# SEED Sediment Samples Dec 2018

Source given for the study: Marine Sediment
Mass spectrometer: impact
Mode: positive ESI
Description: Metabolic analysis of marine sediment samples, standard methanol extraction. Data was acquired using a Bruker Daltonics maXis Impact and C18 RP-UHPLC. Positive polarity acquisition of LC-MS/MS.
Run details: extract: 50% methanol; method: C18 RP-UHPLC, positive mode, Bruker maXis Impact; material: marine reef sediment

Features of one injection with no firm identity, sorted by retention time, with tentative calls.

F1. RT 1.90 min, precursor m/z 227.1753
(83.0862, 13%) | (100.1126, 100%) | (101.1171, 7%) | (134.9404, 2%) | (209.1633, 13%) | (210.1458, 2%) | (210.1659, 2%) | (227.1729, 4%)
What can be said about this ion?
Tentatively 1,8-diazacyclotetradecane-2,7-dione, O=C1CCCCC(=O)NCCCCCCN1 (C12H22N2O2, [M+H]+).
Peak formulas, by exact mass: m/z 83.0862 C6H11+; m/z 100.1126 C6H14N+; m/z 227.1729 precursor
Structure candidates for C12H22N2O2 [M+H]+, most likely first: 1,8-diazacyclotetradecane-2,7-dione, O=C1CCCCC(=O)NCCCCCCN1 (63%); none of these (37%)

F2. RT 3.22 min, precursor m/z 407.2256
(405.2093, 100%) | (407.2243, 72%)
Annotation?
Ion formula C17H36NaO9+; adduct and structure open. Another ion of the same compound would help confirm this.

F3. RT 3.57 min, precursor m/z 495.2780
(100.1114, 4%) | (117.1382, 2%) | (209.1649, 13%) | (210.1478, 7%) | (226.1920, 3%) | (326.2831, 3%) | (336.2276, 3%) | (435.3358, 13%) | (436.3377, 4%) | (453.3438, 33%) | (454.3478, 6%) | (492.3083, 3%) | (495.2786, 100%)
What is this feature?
Ion formula C21H44NaO11+; adduct and structure open. Another ion of the same compound would help confirm this.

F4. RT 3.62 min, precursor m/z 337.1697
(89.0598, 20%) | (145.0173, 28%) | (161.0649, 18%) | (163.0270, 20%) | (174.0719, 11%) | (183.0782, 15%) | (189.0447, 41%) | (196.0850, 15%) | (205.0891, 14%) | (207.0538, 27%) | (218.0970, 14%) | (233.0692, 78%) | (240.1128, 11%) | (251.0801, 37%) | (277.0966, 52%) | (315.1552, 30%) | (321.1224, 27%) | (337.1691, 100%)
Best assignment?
Probably not a sample metabolite as such: calcium adduct ion, CaC17H29O4+.

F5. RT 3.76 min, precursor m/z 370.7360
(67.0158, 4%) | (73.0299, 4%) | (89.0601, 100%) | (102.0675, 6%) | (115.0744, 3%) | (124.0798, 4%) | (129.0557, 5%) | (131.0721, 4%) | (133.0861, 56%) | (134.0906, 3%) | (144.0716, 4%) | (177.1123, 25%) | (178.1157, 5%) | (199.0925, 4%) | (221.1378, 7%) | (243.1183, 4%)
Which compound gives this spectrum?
Low-mass fragments fit 133.0861 C6H13O3+, 89.0601 C4H9O2+. Possible markers: 133.0861 (polyethylene glycol unit), 89.0601 (polyethylene glycol unit).

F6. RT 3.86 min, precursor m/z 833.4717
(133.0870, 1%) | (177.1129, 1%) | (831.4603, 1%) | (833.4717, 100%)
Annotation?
Best ion formula, uncertain: C36H74NaO19+. A better scan would help confirm this.

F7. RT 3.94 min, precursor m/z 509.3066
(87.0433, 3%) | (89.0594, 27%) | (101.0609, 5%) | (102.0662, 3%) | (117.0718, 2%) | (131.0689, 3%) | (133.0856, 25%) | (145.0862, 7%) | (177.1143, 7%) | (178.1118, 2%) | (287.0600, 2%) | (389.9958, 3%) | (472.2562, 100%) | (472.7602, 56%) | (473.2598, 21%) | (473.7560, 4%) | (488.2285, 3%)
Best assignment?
Low-mass fragments fit 145.0862 C7H13O3+, 133.0856 C6H13O3+, 89.0594 C4H9O2+. Possible markers: 133.0856 (polyethylene glycol unit), 89.0594 (polyethylene glycol unit).

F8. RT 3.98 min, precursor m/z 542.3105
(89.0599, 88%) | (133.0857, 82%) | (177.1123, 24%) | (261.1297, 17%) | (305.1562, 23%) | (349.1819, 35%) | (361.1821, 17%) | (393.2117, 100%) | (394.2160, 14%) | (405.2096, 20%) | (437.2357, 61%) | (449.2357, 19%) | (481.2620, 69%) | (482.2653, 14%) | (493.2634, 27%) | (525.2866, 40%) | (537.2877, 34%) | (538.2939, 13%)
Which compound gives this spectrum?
Low-mass fragments fit 133.0857 C6H13O3+, 89.0599 C4H9O2+. Possible markers: 133.0857 (polyethylene glycol unit), 89.0599 (polyethylene glycol unit).

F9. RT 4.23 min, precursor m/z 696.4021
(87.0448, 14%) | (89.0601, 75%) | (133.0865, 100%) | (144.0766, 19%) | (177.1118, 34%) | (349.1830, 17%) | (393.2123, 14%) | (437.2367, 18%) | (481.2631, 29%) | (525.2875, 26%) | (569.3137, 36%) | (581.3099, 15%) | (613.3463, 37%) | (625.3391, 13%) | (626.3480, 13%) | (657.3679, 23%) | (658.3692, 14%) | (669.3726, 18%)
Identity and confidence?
Ion formula C29H62NO17+; adduct and structure open. A better scan would help confirm this.

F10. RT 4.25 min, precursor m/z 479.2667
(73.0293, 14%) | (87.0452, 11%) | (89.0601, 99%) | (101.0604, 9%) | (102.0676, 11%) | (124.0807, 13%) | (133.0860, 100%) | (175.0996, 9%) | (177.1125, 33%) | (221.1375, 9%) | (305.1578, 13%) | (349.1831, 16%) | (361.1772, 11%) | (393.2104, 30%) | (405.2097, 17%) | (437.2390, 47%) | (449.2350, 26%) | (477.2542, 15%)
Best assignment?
Low-mass fragments fit 133.0860 C6H13O3+, 89.0601 C4H9O2+. Possible markers: 133.0860 (polyethylene glycol unit), 89.0601 (polyethylene glycol unit).

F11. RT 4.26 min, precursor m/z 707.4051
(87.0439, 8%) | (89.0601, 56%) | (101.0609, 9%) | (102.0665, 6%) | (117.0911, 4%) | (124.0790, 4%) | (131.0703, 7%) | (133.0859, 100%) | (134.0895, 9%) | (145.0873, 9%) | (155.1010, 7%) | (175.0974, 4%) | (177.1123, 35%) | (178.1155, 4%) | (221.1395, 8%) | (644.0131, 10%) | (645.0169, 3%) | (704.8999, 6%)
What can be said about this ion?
Low-mass fragments fit 133.0859 C6H13O3+, 131.0703 C6H11O3+, 89.0601 C4H9O2+, 87.0439 C4H7O2+. Possible markers: 133.0859 (polyethylene glycol unit), 89.0601 (polyethylene glycol unit).

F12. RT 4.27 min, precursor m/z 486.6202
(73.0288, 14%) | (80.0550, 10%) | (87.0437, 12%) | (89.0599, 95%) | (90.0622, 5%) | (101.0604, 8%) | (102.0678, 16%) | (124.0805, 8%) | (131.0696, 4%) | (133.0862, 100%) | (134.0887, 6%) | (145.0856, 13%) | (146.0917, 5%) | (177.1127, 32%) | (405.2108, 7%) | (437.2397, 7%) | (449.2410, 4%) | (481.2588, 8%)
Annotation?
Low-mass fragments fit 145.0856 C7H13O3+, 133.0862 C6H13O3+, 89.0599 C4H9O2+, 87.0437 C4H7O2+, 73.0288 C3H5O2+. Possible markers: 133.0862 (polyethylene glycol unit), 89.0599 (polyethylene glycol unit).

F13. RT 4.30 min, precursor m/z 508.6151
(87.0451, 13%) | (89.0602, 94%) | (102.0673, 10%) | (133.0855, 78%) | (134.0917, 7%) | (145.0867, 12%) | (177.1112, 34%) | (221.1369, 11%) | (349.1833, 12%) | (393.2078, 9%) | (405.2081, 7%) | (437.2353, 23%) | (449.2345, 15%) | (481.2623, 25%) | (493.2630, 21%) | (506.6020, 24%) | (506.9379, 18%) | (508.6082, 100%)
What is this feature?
Low-mass fragments fit 133.0855 C6H13O3+, 89.0602 C4H9O2+. Possible markers: 133.0855 (polyethylene glycol unit), 89.0602 (polyethylene glycol unit).

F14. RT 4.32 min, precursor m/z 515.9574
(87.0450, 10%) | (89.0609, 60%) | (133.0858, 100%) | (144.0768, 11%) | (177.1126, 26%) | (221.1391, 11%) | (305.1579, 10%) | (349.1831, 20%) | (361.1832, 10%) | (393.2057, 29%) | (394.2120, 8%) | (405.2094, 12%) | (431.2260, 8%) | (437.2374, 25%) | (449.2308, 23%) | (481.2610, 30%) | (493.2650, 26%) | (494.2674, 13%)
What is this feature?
Low-mass fragments fit 144.0768 C5H10N3O2+, 133.0858 C6H13O3+. Possible markers: 133.0858 (polyethylene glycol unit).

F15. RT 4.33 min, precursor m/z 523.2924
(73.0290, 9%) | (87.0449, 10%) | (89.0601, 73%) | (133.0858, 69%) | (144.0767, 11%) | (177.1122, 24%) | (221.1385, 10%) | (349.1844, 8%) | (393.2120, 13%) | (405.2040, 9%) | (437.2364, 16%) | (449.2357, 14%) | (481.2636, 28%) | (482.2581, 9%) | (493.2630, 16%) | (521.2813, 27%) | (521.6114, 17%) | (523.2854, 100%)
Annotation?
Low-mass fragments fit 144.0767 C5H10N3O2+, 133.0858 C6H13O3+, 89.0601 C4H9O2+. Possible markers: 133.0858 (polyethylene glycol unit), 89.0601 (polyethylene glycol unit).

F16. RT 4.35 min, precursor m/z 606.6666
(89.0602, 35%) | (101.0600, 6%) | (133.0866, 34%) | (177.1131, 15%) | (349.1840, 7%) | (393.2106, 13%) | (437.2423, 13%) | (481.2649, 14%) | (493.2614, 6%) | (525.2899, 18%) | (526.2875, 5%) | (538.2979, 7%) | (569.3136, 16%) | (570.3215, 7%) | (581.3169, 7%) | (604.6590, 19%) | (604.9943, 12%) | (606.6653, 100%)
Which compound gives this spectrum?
Low-mass fragments fit 101.0600 C5H9O2+, 89.0602 C4H9O2+. Possible markers: 89.0602 (polyethylene glycol unit).

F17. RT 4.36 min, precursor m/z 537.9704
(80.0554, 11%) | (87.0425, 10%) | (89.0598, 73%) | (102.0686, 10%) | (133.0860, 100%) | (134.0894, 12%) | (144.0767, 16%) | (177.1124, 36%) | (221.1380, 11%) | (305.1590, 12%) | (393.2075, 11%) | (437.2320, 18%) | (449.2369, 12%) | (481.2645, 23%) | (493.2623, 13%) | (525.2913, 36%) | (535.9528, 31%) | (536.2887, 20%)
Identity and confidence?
Low-mass fragments fit 144.0767 C5H10N3O2+, 133.0860 C6H13O3+, 89.0598 C4H9O2+. Possible markers: 133.0860 (polyethylene glycol unit), 89.0598 (polyethylene glycol unit).

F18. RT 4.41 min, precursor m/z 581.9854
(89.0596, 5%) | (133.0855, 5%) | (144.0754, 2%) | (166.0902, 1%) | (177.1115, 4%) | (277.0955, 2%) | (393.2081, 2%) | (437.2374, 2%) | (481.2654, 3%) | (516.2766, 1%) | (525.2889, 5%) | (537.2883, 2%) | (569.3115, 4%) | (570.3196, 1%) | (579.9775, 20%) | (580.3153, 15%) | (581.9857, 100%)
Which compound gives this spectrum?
Low-mass fragments fit 133.0855 C6H13O3+, 89.0596 C4H9O2+. Possible markers: 133.0855 (polyethylene glycol unit), 89.0596 (polyethylene glycol unit).

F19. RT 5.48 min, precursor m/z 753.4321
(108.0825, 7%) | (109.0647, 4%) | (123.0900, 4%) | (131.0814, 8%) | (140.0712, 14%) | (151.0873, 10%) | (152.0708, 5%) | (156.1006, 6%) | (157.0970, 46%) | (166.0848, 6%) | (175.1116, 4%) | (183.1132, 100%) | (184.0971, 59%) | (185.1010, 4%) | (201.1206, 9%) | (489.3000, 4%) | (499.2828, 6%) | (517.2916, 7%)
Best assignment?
Ion C42H61N2O10+, likely [M+H]+ of C42H60N2O10; structure open.
Peak formulas, by exact mass: m/z 131.0814 C5H11N2O2+; m/z 140.0712 C7H10NO2+; m/z 151.0873 C8H11N2O+; m/z 152.0708 C8H10NO2+; m/z 157.0970 C7H13N2O2+; m/z 183.1132 C9H15N2O2+; m/z 184.0971 C9H14NO3+; m/z 489.3000 C32H41O4+; m/z 499.2828 C33H39O4+; m/z 517.2916 C28H41N2O7+
Structure candidates for C42H60N2O10 [M+H]+, most likely first: lobophorin H, COC(=O)NC1C(C)OC(OC2CC=C(C)C3C=CC4C(O)C(C)CC(C)C4C3(C)C(=O)C3=C(O)C4(CC(C)C(CO)=CC4C=C2C)OC3=O)CC1(C)N (30%); none of these (70%)

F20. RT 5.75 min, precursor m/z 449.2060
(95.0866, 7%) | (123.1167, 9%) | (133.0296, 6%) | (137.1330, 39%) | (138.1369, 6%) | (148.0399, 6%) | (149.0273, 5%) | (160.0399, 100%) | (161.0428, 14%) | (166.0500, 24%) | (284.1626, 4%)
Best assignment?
Best ion formula, uncertain: C26H29N2O5+. A better scan would help confirm this.
Peak formulas, by exact mass: m/z 123.1167 C9H15+; m/z 137.1330 C10H17+; m/z 148.0399 C8H6NO2+; m/z 160.0399 C9H6NO2+; m/z 166.0500 C8H8NO3+

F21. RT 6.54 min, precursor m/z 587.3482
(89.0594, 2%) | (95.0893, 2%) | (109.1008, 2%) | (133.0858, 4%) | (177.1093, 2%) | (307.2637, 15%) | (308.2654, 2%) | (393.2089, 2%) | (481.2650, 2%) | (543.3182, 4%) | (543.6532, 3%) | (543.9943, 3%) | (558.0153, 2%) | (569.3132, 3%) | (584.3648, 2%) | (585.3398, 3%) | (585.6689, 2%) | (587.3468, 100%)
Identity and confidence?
Low-mass fragments fit 133.0858 C6H13O3+, 109.1008 C8H13+, 89.0594 C4H9O2+. Possible markers: 133.0858 (polyethylene glycol unit), 89.0594 (polyethylene glycol unit).

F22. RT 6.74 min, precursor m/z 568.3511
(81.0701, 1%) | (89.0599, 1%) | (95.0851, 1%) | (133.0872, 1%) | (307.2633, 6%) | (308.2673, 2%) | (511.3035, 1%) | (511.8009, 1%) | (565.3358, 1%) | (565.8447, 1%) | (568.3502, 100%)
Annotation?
Low-mass fragments fit 95.0851 C7H11+, 89.0599 C4H9O2+, 81.0701 C6H9+.

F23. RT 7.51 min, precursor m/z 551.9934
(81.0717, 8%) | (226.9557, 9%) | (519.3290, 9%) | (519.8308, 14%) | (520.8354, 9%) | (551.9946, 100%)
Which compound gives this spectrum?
Likely inorganic or metal-containing ion.

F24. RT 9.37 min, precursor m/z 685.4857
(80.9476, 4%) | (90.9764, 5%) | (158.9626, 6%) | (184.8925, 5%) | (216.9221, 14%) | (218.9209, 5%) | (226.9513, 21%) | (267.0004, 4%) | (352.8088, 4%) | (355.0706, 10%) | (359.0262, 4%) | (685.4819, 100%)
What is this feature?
Likely siloxane background ion. A better scan would help confirm this.

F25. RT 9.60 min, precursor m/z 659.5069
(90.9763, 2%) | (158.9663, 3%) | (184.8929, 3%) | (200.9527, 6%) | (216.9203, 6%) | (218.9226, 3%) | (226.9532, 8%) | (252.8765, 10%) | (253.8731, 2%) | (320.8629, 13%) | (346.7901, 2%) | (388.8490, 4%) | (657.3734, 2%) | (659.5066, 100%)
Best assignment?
Likely inorganic or metal-containing ion.

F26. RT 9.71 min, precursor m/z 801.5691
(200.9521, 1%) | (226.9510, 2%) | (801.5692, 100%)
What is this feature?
Best ion formula, uncertain: C42H82NaO12+. Another ion of the same compound would help confirm this.

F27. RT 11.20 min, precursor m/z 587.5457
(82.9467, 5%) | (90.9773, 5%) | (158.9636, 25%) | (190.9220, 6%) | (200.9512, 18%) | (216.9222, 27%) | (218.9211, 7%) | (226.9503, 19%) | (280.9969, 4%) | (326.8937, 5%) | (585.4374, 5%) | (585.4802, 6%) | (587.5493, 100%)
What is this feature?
Likely inorganic or metal-containing ion.
